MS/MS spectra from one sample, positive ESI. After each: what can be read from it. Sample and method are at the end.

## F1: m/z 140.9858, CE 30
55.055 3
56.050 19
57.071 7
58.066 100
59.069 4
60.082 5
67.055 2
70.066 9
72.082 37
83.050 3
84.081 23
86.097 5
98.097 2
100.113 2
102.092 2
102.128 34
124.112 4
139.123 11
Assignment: No annotation. The spectrum may be mixed. tR 7.8 min.

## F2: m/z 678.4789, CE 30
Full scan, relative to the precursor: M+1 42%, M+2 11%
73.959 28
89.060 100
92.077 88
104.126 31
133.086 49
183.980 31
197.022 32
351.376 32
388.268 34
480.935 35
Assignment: [M+NH4]+ of C35H64O11; best candidate, uncertain: CCCCCCCCCc1ccc(OCCOCCOCCOCCOCCOCCOCCOCCOCCOCCO)cc1. Much of the strong signal is not assigned to this ion. tR 7.9 min.

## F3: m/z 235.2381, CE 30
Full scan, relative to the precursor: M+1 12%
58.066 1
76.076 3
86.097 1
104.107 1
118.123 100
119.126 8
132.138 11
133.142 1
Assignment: Best ion formula, uncertain: C12H31N2O2+. The call may need more than this one scan. tR 8.0 min.
Peak formulas, by exact mass: 118.123 C6H16NO+ | 132.138 C7H18NO+

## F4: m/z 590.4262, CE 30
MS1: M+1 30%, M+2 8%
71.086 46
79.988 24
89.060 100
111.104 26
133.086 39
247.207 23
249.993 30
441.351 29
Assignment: Best ion formula, uncertain: C31H60NO9+. Class: Phenol ethers. tR 7.8 min.
Peak formulas, by exact mass: 71.086 C5H11+ | 247.207 C17H27O+

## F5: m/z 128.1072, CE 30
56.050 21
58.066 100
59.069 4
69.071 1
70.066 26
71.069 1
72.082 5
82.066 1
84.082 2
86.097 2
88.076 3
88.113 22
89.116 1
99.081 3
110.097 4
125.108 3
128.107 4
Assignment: Likely formula C7H13NO ([M+H]+, ion C7H14NO+). The spectrum may be mixed. tR 7.8 min.
Peak formulas, by exact mass: 56.050 C3H6N+ loss of C4H8O | 58.066 C3H8N+ loss of C4H6O | 70.066 C4H8N+ loss of C3H6O | 72.082 C4H10N+ loss of C3H4O | 128.107 C7H14NO+ (precursor)

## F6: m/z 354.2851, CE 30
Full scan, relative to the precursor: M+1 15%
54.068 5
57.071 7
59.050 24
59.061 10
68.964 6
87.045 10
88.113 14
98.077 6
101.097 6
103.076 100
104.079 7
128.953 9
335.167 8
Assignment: Likely formula C17H36O6 ([M+NH4]+, ion C17H40NO6+). Class: Organooxygen compounds. This scan alone may not settle the call. tR 7.8 min.
Structure candidates for C17H36O6 [M+NH4]+, most likely first: CCCCOCCOCCOCOCCOCCOCCCC, p=0.38 | not listed, p=0.62
Peak formulas, by exact mass: 57.071 C4H9+ | 59.050 C3H7O+ | 87.045 C4H7O2+ | 101.097 C6H13O+ | 103.076 C5H11O2+

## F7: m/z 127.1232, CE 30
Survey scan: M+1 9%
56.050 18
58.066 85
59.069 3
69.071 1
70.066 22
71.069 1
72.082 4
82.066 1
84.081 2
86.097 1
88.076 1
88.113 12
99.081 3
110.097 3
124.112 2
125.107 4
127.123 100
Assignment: Likely formula C7H14N2 ([M+H]+, ion C7H15N2+). tR 7.9 min.
Peak formulas, by exact mass: 56.050 C3H6N+ loss of C4H9N | 58.066 C3H8N+ loss of C4H7N | 70.066 C4H8N+ loss of C3H7N | 72.082 C4H10N+ loss of C3H5N | 88.113 C5H14N+ loss of C2HN | 127.123 C7H15N2+ (precursor)

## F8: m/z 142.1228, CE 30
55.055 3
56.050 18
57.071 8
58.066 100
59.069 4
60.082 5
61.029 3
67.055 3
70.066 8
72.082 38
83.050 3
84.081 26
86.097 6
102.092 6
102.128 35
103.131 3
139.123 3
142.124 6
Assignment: Likely formula C8H15NO ([M+H]+, ion C8H16NO+). The spectrum may be mixed. tR 7.7 min.
Peak formulas, by exact mass: 56.050 C3H6N+ loss of C5H10O | 57.071 C4H9+ loss of C4H7NO | 58.066 C3H8N+ loss of C5H8O | 60.082 C3H10N+ loss of C5H6O | 70.066 C4H8N+ loss of C4H8O | 72.082 C4H10N+ loss of C4H6O | 84.081 C5H10N+ loss of C3H6O | 86.097 C5H12N+ loss of C3H4O | 102.092 C5H12NO+ loss of C3H4 | 142.124 C8H16NO+ (precursor)

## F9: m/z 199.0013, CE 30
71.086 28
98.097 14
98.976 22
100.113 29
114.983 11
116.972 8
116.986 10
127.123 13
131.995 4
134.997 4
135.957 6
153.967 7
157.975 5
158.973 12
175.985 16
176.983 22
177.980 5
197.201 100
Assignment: Not annotated. The spectrum may be mixed. tR 7.9 min.

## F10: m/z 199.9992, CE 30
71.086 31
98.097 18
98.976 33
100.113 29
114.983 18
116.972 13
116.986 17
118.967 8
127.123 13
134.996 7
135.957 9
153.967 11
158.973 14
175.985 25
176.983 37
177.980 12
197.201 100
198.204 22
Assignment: No confident match or formula. The spectrum may be mixed. tR 7.8 min.

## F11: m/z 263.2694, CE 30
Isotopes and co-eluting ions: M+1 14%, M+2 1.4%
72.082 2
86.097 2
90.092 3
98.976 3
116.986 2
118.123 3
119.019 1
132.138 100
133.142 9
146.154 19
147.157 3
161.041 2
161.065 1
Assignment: Likely formula C7H17NO ([2M+H]+, ion C14H35N2O2+). Class: Organonitrogen compounds. Another ion of the same compound would help confirm this. tR 7.8 min.
Peak formulas, by exact mass: 132.138 C7H18NO+ | 146.154 C8H20NO+

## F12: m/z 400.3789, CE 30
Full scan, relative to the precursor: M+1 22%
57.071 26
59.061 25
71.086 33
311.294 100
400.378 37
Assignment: Best ion formula, uncertain: C24H50NO3+. This scan alone may not settle the call. tR 7.8 min.

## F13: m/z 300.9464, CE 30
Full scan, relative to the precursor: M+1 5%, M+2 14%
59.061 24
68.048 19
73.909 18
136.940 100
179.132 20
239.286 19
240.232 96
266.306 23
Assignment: Likely salt cluster ion: C4H9O8PNa2K+. This scan alone may not settle the call. tR 7.9 min.

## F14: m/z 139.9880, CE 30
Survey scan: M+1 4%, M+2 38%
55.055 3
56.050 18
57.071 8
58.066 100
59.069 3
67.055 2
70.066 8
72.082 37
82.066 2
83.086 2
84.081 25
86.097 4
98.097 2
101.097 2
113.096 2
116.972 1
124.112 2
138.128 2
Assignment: No confident match or formula. tR 7.8 min.

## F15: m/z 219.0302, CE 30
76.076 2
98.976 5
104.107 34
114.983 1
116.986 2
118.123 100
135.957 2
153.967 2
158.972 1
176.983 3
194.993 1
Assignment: No confident match or formula. The spectrum may be mixed. tR 7.7 min.

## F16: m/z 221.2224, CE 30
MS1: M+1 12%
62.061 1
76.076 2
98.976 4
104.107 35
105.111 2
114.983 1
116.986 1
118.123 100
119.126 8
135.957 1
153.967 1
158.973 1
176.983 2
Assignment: Small ions: 118.123 C6H16NO+, 104.107 C5H14NO+. Often a marker: 104.107 (choline); isomers are possible. tR 7.8 min.

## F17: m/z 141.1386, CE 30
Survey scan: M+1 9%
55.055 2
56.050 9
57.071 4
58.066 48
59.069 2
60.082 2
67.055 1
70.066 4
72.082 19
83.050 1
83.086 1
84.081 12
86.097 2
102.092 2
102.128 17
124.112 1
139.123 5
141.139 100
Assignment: Likely formula C8H16N2 ([M+H]+, ion C8H17N2+). tR 7.8 min.
Peak formulas, by exact mass: 56.050 C3H6N+ loss of C5H11N | 57.071 C4H9+ loss of C4H8N2 | 58.066 C3H8N+ loss of C5H9N | 60.082 C3H10N+ loss of C5H7N | 70.066 C4H8N+ loss of C4H9N | 72.082 C4H10N+ loss of C4H7N | 84.081 C5H10N+ loss of C3H7N | 86.097 C5H12N+ loss of C3H5N | 102.128 C6H16N+ loss of C2HN | 141.139 C8H17N2+ (precursor)

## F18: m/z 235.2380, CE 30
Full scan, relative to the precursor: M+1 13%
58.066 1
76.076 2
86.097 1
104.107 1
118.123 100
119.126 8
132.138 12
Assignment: Best ion formula, uncertain: C12H31N2O2+. The call may need more than this one scan. tR 7.8 min.
Peak formulas, by exact mass: 118.123 C6H16NO+ | 132.138 C7H18NO+

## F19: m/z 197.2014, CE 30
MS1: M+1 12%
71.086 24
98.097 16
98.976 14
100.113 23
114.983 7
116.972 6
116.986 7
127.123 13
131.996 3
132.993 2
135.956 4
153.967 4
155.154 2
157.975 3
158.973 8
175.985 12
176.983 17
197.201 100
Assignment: Best ion formula, uncertain: C12H25N2+. The call may need more than this one scan. tR 8.0 min.

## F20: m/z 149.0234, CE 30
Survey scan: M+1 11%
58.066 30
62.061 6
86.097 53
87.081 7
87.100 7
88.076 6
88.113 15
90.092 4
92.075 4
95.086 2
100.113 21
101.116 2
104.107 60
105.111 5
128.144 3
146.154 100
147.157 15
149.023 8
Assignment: No annotation. tR 7.9 min.

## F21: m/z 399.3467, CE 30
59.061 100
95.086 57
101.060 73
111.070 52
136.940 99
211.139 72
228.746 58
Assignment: Best ion formula, uncertain: C24H47O4+. Much of the strong signal is not assigned to this ion. The spectrum may be mixed. tR 8.0 min.

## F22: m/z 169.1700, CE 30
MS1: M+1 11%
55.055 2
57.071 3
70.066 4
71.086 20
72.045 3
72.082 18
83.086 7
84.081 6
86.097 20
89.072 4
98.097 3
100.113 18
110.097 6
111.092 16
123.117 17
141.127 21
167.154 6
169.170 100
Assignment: Best ion formula, uncertain: C10H21N2+. tR 7.8 min.
Peak formulas, by exact mass: 55.055 C4H7+ | 57.071 C4H9+ | 70.066 C4H8N+ loss of C6H13N | 71.086 C5H11+ loss of C5H10N2 | 72.082 C4H10N+ loss of C6H11N | 83.086 C6H11+ loss of C4H10N2 | 84.081 C5H10N+ loss of C5H11N | 86.097 C5H12N+ loss of C5H9N | 98.097 C6H12N+ loss of C4H9N | 100.113 C6H14N+ loss of C4H7N | 110.097 C7H12N+ loss of C3H9N | 111.092 C6H11N2+ loss of C4H10 | 123.117 C9H15+ loss of CH6N2 | 169.170 C10H21N2+ (precursor)

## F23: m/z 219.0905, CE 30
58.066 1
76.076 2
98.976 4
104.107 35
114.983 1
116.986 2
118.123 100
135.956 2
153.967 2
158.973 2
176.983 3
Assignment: Small ions: 118.123 C6H16NO+, 104.107 C5H14NO+. Often a marker: 104.107 (choline); isomers are possible. The spectrum may be mixed. tR 7.8 min.

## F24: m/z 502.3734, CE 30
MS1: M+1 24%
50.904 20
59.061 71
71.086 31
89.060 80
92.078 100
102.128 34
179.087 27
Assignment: Best ion formula, uncertain: C27H52NO7+. This scan alone may not settle the call. Much of the strong signal is not assigned to this ion. tR 8.0 min.

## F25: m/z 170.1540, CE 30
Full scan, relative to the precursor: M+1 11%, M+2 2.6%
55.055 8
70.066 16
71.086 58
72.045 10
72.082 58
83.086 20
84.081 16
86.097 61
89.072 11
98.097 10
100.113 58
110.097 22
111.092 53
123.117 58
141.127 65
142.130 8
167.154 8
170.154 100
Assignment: Likely formula C10H19NO ([M+H]+, ion C10H20NO+). tR 7.9 min.
Peak formulas, by exact mass: 55.055 C4H7+ | 70.066 C4H8N+ | 71.086 C5H11+ loss of C5H9NO | 72.045 C3H6NO+ loss of C7H14 | 72.082 C4H10N+ loss of C6H10O | 83.086 C6H11+ loss of C4H9NO | 84.081 C5H10N+ loss of C5H10O | 86.097 C5H12N+ loss of C5H8O | 98.097 C6H12N+ loss of C4H8O | 100.113 C6H14N+ loss of C4H6O | 110.097 C7H12N+ loss of C3H8O | 123.117 C9H15+ loss of CH5NO | 141.127 C9H17O+ loss of CH3N | 170.154 C10H20NO+ (precursor)

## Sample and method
Sample origin: Homo sapiens
MS platform: Thermo Q Exactive Orbitrap
Study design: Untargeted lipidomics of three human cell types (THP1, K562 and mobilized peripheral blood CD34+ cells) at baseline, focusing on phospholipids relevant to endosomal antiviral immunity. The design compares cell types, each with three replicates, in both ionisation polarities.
Genotype: IFITM3 overexpression
Strain: K562
Material: cultured cells
This injection: chromatography: Reversed phase; ACQUITY UPLC HSS T3 (150 x 2.1mm,1.8um); group: K562 Oe-IFITM3
Data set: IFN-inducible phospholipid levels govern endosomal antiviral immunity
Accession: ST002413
